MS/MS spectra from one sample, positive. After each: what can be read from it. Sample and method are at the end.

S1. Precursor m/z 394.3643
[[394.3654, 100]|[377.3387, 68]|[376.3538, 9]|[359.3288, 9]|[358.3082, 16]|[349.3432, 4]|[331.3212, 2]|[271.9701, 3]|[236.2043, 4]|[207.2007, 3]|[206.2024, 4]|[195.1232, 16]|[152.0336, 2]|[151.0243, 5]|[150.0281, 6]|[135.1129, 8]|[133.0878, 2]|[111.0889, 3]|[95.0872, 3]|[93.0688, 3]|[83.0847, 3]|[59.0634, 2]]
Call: Losses from the precursor: NH3 to 377.3387, H2O to 376.3538, H2O + NH3 to 359.3288. Candidate ion formulas, none certain: C25H48NO2+ (score 0.70, explains 45%). If right, neutral C25H47NO2, [M+H]+. If C25H48NO2+: fragments: 377.3387 C25H45O2+, 376.3538 C25H46NO+, 359.3288 C25H43O+, 349.3432 C24H45O+, 83.0847 C6H11+. Observed at 3.3 min.

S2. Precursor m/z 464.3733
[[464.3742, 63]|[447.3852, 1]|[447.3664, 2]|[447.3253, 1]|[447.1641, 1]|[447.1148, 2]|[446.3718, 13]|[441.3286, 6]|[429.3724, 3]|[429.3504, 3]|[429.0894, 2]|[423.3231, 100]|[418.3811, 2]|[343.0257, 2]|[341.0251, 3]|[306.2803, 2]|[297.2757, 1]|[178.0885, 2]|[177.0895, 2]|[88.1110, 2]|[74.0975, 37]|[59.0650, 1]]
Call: Likely siloxane background ion. This scan alone may not settle the call. Estimated probability 0.93. Observed at 3.4 min.

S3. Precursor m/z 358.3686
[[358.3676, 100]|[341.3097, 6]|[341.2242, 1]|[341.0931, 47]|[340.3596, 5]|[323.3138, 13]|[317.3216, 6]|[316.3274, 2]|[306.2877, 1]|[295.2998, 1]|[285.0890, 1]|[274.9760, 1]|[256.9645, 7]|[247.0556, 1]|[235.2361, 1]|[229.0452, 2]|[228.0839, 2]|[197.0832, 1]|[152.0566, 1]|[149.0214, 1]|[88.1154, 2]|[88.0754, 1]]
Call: Best ion formula, uncertain: C22H48NO2+. This scan alone may not settle the call. Observed at 3.5 min.

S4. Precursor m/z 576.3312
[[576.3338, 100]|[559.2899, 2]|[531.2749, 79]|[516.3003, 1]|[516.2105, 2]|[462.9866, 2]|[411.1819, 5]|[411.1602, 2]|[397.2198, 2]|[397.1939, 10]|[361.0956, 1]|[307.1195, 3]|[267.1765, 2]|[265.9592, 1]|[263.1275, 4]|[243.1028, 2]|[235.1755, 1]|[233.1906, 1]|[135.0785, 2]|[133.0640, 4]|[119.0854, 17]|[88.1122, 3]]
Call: Losses from the precursor: C2H7N to 531.2749. Low-mass fragments fit 119.0854 C9H11+. Observed at 3.5 min.

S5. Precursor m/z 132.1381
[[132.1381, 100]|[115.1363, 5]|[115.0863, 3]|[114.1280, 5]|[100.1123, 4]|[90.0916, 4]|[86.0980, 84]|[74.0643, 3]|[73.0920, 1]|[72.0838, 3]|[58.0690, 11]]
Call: Composition C7H18NO+; not identified further. This scan alone may not settle the call. Observed at 3.5 min.

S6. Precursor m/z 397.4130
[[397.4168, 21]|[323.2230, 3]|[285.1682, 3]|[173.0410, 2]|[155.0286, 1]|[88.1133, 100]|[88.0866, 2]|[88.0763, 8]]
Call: Best ion formula, uncertain: C25H53N2O+. Class: Fatty Acyls. Estimated probability 0.88. Observed at 3.6 min.
Fragment ions: 88.0763 C4H10NO+; 88.1133 C5H14N+; 397.4168 C25H53N2O+ precursor

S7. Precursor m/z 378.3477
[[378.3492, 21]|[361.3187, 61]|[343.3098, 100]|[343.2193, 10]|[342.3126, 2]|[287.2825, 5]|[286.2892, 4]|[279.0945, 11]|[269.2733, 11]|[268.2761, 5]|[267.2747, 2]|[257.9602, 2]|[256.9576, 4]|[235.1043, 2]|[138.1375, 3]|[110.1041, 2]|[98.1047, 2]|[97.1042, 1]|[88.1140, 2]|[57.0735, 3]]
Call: Losses from the precursor: H2O + NH3 to 343.3098. Candidate ion formulas, none certain: C23H44N3O+ (score 0.95, explains 47%). If right, neutral C23H43N3O, [M+H]+. If C23H44N3O+: main product ions: 361.3187 C23H41N2O+, 343.3098 C23H39N2+. Observed at 3.7 min.

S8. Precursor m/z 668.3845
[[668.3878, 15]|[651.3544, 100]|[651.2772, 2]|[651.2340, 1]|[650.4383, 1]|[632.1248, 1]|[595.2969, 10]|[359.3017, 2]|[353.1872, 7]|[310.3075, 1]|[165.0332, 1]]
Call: Losses from the precursor: NH3 to 651.3544. Candidate ion formulas, none certain: C31H58NO14+ (score 0.48, explains 81%). Observed at 3.7 min.

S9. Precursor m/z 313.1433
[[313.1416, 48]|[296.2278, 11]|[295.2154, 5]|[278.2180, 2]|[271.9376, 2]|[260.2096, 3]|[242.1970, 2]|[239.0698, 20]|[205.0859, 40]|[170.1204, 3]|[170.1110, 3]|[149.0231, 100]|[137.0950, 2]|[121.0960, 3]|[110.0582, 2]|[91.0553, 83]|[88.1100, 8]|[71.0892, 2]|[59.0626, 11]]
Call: [M+H]+ of C19H20O4; probably Benzyl butyl phthalate, CCCCOC(=O)c1ccccc1C(=O)OCc1ccccc1 or a near isomer. Class: Benzene and substituted derivatives. Estimated probability 0.79. Observed at 3.9 min.
Fragment ions: 91.0553 C7H7+; 149.0231 C8H5O3+; 205.0859 C12H13O3+; 239.0698 C15H11O3+ loss of C4H10O; 313.1416 C19H21O4+ precursor
Possible structures for C19H20O4 [M+H]+ (probability): Benzyl butyl phthalate, CCCCOC(=O)c1ccccc1C(=O)OCc1ccccc1 0.44; something else 0.56

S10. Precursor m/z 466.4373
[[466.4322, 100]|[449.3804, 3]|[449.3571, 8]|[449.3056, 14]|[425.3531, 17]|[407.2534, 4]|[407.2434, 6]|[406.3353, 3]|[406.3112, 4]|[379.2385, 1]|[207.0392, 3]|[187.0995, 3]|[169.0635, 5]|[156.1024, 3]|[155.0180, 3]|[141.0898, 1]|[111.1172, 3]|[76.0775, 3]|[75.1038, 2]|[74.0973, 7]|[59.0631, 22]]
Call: Low-mass fragments fit 111.1172 C8H15+, 74.0973 C4H12N+. Observed at 4.0 min.

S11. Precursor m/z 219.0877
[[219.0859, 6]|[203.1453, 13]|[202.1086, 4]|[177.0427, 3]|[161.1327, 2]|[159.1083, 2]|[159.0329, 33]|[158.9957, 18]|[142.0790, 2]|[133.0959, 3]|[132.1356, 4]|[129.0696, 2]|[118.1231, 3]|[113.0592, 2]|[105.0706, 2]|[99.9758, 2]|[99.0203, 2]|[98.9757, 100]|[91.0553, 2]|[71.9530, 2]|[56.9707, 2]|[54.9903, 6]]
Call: Likely metal adduct ion. Estimated probability 0.71. Observed at 4.0 min.

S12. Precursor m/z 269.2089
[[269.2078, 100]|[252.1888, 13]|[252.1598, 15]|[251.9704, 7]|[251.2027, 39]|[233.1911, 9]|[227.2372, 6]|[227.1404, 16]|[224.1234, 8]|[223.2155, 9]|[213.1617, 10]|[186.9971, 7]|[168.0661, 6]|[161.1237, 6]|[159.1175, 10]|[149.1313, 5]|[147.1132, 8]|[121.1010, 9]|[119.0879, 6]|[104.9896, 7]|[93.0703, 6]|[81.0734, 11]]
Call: Low-mass fragments fit 121.1010 C9H13+. Observed at 4.0 min.

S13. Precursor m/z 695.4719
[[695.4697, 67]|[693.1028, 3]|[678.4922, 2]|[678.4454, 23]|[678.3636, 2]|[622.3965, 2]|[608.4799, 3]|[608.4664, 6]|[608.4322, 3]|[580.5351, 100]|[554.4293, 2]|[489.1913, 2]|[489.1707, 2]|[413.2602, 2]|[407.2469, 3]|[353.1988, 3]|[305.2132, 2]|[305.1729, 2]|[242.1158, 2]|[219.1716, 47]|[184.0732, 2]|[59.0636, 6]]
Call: Best ion formula, uncertain: C40H63N4O6+. Observed at 4.0 min.

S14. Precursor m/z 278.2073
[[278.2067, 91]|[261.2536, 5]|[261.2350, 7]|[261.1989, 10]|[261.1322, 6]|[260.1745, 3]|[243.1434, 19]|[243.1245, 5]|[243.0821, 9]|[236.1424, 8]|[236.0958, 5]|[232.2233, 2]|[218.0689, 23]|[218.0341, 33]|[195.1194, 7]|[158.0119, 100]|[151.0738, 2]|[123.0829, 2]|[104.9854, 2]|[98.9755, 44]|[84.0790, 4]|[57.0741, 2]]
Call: Best ion formula, uncertain: C15H29NNaO2+. This ion alone may not settle the call. Some main peaks are unassigned, so the spectrum may be mixed. Observed at 4.1 min.

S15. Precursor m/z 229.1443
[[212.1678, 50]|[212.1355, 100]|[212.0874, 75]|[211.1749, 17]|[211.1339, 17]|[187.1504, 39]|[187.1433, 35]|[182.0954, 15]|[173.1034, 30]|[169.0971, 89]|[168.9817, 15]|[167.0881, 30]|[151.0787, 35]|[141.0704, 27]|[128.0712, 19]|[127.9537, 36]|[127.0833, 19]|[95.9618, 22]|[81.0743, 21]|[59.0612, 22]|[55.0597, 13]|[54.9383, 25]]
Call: Losses from the precursor: H2O to 211.1339. Low-mass fragments fit 59.0612 C2H7N2+. Observed at 4.2 min.

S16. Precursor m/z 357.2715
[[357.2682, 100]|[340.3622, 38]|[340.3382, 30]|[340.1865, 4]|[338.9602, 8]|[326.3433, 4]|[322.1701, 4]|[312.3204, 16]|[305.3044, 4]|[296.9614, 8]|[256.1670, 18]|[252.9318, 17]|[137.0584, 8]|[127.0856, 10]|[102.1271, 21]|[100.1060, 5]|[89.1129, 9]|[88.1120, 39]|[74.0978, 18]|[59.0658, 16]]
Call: Low-mass fragments fit 102.1271 C6H16N+, 88.1120 C5H14N+. Observed at 4.2 min.

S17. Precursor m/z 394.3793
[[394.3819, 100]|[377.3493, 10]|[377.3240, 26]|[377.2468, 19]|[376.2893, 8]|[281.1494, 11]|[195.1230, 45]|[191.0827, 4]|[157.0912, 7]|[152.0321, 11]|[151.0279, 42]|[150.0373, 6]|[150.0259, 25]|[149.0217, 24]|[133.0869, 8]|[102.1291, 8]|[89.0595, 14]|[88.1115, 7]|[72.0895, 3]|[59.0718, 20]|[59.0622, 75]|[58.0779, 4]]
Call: Low-mass fragments fit 89.0595 C4H9O2+, 88.1115 C5H14N+. Observed at 4.2 min.

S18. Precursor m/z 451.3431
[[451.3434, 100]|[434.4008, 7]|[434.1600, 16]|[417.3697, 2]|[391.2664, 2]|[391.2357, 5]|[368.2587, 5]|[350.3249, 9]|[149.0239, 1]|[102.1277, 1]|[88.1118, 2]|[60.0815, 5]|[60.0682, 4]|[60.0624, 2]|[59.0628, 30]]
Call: Low-mass fragments fit 88.1118 C5H14N+, 60.0815 C3H10N+. Observed at 4.2 min.

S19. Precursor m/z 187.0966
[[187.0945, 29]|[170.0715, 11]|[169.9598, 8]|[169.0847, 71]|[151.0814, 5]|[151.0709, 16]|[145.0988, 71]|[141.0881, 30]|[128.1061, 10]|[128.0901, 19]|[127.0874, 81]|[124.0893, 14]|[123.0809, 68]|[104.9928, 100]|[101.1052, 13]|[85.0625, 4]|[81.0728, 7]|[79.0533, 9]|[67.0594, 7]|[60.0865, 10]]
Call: Best ion formula, uncertain: C9H15O4+. This spectrum alone may not be enough to confirm it. Observed at 4.3 min.

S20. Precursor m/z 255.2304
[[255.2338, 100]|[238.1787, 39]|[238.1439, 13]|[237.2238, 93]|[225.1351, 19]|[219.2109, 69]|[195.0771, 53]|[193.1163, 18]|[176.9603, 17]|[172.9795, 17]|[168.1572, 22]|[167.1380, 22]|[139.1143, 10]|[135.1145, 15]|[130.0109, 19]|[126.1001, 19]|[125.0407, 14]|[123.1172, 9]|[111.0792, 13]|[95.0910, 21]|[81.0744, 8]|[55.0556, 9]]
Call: Composition C16H31O2+; not identified further. This scan alone may not settle the call. Observed at 4.3 min.

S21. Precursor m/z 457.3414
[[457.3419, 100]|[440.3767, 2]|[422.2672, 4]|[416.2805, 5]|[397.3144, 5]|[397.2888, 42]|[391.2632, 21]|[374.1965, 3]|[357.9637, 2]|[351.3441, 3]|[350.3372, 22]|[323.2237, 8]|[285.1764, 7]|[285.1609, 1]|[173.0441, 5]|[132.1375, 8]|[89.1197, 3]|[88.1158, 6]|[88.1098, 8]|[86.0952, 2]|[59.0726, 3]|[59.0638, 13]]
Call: Composition C28H45N2O3+; not identified further. This ion alone may not settle the call. Observed at 4.3 min.

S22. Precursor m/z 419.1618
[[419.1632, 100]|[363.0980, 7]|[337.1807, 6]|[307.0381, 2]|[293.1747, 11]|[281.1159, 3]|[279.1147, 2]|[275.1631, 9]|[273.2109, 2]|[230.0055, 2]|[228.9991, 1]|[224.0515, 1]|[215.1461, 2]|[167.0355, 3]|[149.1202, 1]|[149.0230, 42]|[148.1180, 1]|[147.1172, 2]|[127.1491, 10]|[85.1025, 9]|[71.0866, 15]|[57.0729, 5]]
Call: Losses from the precursor: C4H8 to 363.0980. Low-mass fragments fit 147.1172 C11H15+, 127.1491 C9H19+, 71.0866 C5H11+. Candidate ion formulas, none certain: C21H27N2O5S+ (score 0.15, explains 77%). Observed at 4.6 min.

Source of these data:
Study design: Glioblastoma stem-like cells (GSC 8-11) were transduced with lentiviral shRNA against ACADM (two hairpins) or a scrambled control to see how lipid levels change when ACADM is knocked down. Each sample was split into four replicates for lipidomics.
Run type: pooled QC
Data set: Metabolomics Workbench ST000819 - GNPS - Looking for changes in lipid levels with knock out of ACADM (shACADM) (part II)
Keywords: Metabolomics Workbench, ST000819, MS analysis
